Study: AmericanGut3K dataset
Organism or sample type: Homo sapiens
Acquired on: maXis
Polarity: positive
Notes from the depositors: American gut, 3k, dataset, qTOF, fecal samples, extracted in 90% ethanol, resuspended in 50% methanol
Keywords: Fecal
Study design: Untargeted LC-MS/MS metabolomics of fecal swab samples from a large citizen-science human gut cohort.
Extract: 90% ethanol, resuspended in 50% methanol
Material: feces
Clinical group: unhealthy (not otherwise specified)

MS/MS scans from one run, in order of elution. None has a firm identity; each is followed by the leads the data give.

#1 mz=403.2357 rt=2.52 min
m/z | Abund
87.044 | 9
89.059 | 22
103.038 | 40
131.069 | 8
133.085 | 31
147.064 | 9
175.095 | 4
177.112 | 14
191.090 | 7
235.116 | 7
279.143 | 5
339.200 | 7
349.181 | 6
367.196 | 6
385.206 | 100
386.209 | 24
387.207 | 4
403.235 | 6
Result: Likely magnesium adduct ion: MgC14H36N4O6Na+.

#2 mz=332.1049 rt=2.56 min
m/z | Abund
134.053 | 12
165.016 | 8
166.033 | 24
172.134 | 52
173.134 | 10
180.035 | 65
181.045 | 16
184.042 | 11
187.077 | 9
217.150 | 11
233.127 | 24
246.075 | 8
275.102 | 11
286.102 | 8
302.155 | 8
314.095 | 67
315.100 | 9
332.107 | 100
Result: Ion formula C16H18N3O3S+; adduct and structure open. This scan alone may not settle the call.

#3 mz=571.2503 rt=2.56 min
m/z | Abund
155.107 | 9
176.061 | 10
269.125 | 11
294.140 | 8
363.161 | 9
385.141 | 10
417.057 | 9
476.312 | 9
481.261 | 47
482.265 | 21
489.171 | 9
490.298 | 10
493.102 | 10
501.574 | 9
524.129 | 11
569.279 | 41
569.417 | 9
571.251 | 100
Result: Ion formula probably C29H40NaO10+.

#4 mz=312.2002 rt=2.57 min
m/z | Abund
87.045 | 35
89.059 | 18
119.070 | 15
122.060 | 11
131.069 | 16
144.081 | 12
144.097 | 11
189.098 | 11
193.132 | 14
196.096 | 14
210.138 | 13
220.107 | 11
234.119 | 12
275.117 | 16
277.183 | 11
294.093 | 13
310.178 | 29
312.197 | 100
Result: By mass alone: 122.060 C7H8NO+, 89.059 C4H9O2+. Formula: undetermined. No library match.

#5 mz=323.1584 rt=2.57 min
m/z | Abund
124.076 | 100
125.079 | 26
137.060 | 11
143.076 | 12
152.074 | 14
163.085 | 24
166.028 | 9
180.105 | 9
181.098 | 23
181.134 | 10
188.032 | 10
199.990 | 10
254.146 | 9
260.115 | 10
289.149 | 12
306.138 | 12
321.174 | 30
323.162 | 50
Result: Ion formula probably C16H23N2O5+. This scan alone may not settle the call.

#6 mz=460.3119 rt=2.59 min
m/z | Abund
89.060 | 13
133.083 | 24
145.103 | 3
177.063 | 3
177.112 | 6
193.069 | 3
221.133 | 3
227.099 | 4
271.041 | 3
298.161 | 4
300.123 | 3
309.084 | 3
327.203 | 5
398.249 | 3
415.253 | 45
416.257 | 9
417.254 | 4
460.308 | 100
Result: C20H46NO10+; most likely C20H42O10 as [M+NH4]+. No structure assigned. Likely class: Organooxygen compounds. This scan alone may not settle the call.
Possible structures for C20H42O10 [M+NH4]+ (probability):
PEG-10EO, CCOCCOCCOCCOCCOCCOCCOCCOCCOCCO (39%)
other (61%)
Assigned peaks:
89.060 C4H9O2+
177.112 C8H17O4+
193.069 C7H13O6+
327.203 C17H29NO5+•
415.253 C18H39O10+ loss of C2H7N
460.308 C20H46NO10+ (precursor)

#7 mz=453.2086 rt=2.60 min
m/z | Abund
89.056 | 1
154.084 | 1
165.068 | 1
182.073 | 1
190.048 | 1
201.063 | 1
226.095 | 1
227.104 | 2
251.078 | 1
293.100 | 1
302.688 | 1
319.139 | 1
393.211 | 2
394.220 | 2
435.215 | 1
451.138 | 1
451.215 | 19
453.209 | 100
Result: Ion formula probably C18H38KO10+. This ion alone may not settle the call.

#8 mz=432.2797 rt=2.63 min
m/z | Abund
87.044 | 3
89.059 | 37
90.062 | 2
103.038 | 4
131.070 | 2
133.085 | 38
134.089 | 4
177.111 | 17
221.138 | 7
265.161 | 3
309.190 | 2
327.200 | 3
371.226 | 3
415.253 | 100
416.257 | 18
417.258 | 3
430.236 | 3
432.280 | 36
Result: Likely Nonaethylene glycol, OCCOCCOCCOCCOCCOCCOCCOCCOCCO (C18H38O10, [M+NH4]+). Likely class: Organooxygen compounds.
Possible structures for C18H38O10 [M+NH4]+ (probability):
Nonaethylene glycol, OCCOCCOCCOCCOCCOCCOCCOCCOCCO (87%)
other (13%)
Assigned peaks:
89.059 C4H9O2+
103.038 C4H7O3+
133.085 C6H13O3+
177.111 C8H17O4+
221.138 C10H21O5+
415.253 C18H39O10+ loss of NH3
432.280 C18H42NO10+ (precursor)

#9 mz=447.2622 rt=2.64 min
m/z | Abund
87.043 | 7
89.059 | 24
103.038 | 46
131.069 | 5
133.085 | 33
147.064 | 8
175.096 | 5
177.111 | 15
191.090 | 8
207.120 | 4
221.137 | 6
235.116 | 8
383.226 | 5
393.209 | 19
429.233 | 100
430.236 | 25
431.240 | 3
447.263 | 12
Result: By mass alone: 103.038 C4H7O3+, 89.059 C4H9O2+, 87.043 C4H7O2+. Formula: undetermined. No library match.

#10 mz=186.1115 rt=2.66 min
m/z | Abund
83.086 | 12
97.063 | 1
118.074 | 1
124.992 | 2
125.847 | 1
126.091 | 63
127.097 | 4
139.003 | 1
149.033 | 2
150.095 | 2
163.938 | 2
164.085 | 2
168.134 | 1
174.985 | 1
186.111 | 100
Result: C9H16NO3+; most likely C9H15NO3 as [M+H]+. No structure assigned. This scan alone may not settle the call.
Assigned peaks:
126.091 C7H12NO+ loss of C2H4O2
186.111 C9H16NO3+ (precursor)

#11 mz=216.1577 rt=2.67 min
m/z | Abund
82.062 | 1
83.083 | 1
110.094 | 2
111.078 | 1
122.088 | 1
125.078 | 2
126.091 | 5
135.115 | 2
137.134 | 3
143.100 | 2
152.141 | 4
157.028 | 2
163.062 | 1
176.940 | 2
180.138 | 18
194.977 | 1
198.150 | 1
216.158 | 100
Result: C11H22NO3+; most likely C11H21NO3 as [M+H]+. No structure assigned. This scan alone may not settle the call.
Assigned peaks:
126.091 C7H12NO+ loss of C4H10O2
135.115 C10H15+ loss of CH7NO3
152.141 C10H18N+ loss of CH2O2 + H2O
180.138 C11H18NO+ loss of 2 H2O
216.158 C11H22NO3+ (precursor)

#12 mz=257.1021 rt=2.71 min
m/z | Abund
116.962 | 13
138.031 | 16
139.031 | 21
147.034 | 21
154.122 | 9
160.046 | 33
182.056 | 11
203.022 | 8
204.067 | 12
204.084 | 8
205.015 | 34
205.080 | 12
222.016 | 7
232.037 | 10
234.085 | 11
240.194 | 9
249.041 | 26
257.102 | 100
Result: Formula: undetermined. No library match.

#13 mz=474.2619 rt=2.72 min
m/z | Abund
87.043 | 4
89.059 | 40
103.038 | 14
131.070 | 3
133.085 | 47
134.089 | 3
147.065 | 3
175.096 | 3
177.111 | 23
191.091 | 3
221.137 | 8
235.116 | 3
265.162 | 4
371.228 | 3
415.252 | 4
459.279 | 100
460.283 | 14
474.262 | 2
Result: By mass alone: 103.038 C4H7O3+, 89.059 C4H9O2+. Formula: undetermined. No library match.

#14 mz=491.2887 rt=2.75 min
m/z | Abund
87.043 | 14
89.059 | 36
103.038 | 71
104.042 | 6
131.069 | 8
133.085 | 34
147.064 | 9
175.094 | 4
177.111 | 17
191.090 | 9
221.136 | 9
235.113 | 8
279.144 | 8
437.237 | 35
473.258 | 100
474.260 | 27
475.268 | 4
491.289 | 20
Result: Ion formula probably C28H44O5P+. This spectrum alone may not be enough to confirm it.

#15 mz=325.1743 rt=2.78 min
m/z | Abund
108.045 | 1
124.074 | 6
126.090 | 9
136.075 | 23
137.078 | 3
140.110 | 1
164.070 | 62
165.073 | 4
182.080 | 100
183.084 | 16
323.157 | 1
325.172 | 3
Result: Ion formula C16H25N2O5+; adduct and structure open. This scan alone may not settle the call.
Assigned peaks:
124.074 C7H10NO+
126.090 C7H12NO+
136.075 C8H10NO+
164.070 C9H10NO2+
182.080 C9H12NO3+
325.172 C16H25N2O5+ (precursor)
